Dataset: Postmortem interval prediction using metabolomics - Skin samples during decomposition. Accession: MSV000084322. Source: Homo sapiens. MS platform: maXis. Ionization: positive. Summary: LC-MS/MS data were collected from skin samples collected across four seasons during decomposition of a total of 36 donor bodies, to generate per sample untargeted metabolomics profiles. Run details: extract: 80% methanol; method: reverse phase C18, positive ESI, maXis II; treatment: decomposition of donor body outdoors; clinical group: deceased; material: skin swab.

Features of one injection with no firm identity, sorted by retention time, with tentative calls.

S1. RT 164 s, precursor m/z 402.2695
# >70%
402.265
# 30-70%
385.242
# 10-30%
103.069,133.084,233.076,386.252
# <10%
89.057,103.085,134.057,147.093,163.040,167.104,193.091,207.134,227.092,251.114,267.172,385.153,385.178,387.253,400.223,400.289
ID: Precursor loses NH3 to 385.242.

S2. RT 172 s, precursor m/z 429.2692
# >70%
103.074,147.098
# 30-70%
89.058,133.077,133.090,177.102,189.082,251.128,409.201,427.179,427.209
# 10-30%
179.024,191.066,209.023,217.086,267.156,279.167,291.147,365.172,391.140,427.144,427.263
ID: Tentative composition C19H41O10+. This spectrum alone may not be enough to confirm it. Much of the strong signal is not assigned to this ion.

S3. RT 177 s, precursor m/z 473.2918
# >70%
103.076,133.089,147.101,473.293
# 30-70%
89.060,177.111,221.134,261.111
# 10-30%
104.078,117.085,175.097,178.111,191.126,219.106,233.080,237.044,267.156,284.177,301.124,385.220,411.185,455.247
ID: [M+H]+ of C21H44O11; best candidate, uncertain: COCCOCCOCCOCCOCCOCCOCCOCCOCCOCCO.

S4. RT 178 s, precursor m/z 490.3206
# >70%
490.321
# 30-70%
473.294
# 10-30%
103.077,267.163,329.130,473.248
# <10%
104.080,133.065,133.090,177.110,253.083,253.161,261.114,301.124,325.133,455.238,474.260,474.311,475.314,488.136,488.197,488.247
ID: Precursor loses NH3 to 473.294. Low-mass fragments fit 104.080 C3H10N3O+.

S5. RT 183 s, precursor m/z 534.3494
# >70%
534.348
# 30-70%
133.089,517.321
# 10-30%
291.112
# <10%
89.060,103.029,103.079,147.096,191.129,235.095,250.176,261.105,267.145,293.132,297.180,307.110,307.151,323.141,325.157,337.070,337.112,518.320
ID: Precursor loses NH3 to 517.321. Low-mass fragments fit 89.060 C4H9O2+. Possible markers: 89.060 (polyethylene glycol unit).

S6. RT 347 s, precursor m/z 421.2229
# >70%
341.265 [C18H38NaO4+ (SO3 lost)]
# 10-30%
342.270,421.223 [precursor]
# <10%
343.262
ID: Tentatively 2-[2-(2-dodecoxyethoxy)ethoxy]ethyl hydrogen sulfate, CCCCCCCCCCCCOCCOCCOCCOS(=O)(=O)O or a related isomer (C18H38O7S, [M+Na]+). (p = 0.53).
Possible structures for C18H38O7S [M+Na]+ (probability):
  2-[2-(2-dodecoxyethoxy)ethoxy]ethyl hydrogen sulfate, CCCCCCCCCCCCOCCOCCOCCOS(=O)(=O)O, p=53%
  not listed, p=47%

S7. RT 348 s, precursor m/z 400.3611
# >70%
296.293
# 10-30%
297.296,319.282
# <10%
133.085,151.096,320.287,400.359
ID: Tentative composition C23H47N2O3+. What was isolated is the M+1 isotope of that ion. (p = 0.61)

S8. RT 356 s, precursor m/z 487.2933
# >70%
407.336 [C22H47O6+ (SO3 lost)]
# 10-30%
177.113 [C8H17O4+],239.151 [C10H23O6+],408.341
# <10%
89.060,133.088,175.111,221.160,227.128 [C12H19O4+],240.157,257.240,301.271 [C18H37O3+],345.225,363.299,401.180,407.212 [C19H35O7S+ (C3H12O2 lost)],409.338,433.292,467.327,468.373,469.314,485.298
ID: Likely C12-alkyl-5-ethoxy-sulfate, CCCCCCCCCCCCOCCOCCOCCOCCOCCOS(=O)(=O)O or a close isomer (C22H46O9S, [M+H]+). Likely class: Organic sulfuric acids and derivatives. (p = 0.71).
Possible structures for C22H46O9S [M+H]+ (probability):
  C12-alkyl-5-ethoxy-sulfate, CCCCCCCCCCCCOCCOCCOCCOCCOCCOS(=O)(=O)O, p=71%
  not listed, p=29%

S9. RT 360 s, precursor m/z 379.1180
# >70%
163.076 [C10H11O2+],379.116 [precursor]
# 10-30%
105.035 [C7H5O+],164.075,377.234
# <10%
121.042,123.126,140.045,145.013 [C5H5O5+],163.034,163.209,183.120,223.040,233.108,236.114,253.184,262.222,272.144,337.113,376.755,377.278,377.331
ID: Ion C20H20NaO6+, likely [M+Na]+ of C20H20O6; structure open. Likely class: Benzene and substituted derivatives. This scan alone may not settle the call. (p = 0.74)

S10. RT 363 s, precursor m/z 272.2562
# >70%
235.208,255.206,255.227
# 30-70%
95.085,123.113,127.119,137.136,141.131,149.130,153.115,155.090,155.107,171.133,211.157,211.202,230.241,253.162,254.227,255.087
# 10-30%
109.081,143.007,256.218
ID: Tentative composition C16H34NO2+. This scan alone may not settle the call.

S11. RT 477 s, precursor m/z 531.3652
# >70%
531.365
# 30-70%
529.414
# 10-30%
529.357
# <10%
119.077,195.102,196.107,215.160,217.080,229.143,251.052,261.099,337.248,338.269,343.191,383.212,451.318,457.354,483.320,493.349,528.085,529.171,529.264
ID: Tentative composition C30H52NaO6+. This ion alone may not settle the call.

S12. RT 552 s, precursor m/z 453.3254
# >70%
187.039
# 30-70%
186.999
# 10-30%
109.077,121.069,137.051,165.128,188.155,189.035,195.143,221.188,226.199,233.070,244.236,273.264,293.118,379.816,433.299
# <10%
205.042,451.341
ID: Precursor loses C6H12O6 to 273.264. Low-mass fragments fit 109.077 C6H9N2+.

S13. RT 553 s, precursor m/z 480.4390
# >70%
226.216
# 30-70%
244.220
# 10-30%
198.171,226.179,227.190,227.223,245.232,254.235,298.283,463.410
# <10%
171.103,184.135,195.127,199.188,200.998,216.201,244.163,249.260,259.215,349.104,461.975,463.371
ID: Ranked ion formulas (unconfirmed): C30H58NO3+ 0.68. Under C30H58NO3+: main product ions: 463.410 C30H55O3+, 249.260 C18H33+, 226.216 C14H28NO+, 226.179 C13H24NO2+, 184.135 C10H18NO2+, 171.103 C9H15O3+.

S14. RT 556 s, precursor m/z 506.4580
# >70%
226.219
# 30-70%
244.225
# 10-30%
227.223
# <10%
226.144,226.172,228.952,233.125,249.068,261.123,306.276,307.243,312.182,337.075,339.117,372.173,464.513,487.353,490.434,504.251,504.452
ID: Ranked ion formulas (unconfirmed): C32H60NO3+ 0.57. Under C32H60NO3+: fragments: 244.225 C14H30NO2+, 226.219 C14H28NO+, 226.144 C12H20NO3+.

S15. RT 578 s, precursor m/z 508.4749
# >70%
226.217 [C14H28NO+],244.226 [C14H30NO2+]
# 10-30%
227.213,245.231,508.473 [precursor]
# <10%
183.173,227.145,228.216,244.145,254.208,256.245,263.237,265.150,272.261 [C16H34NO2+],273.261 [C20H33+],309.274,309.306,326.305 [C20H40NO2+],337.104,339.338,365.073,365.127
ID: Ion C32H62NO3+, likely [M+H]+ of C32H61NO3; structure open. (p = 0.81).
Possible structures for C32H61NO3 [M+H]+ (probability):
  CCCCCCCCC=CCCCCCCCC(=O)OCCNC(=O)CCCCCCCCCCC (in silico), p=11%
  not listed, p=89%

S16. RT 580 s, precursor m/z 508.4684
# >70%
226.214 [C14H28NO+]
# 30-70%
244.225 [C14H30NO2+]
# 10-30%
245.236,254.248 [C16H32NO+],272.252
# <10%
95.083,163.135,166.096,170.984,183.225,210.883,226.171,227.138,227.188,227.220,228.227,245.152,254.107,255.240,445.240,447.451,468.956
ID: Ion C32H62NO3+, likely [M+H]+ of C32H61NO3; structure open. This scan alone may not settle the call. (p = 0.80).
Possible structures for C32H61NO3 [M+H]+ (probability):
  CCCCCCCCC=CCCCCCCCC(=O)OCCNC(=O)CCCCCCCCCCC (in silico), p=10%
  not listed, p=90%
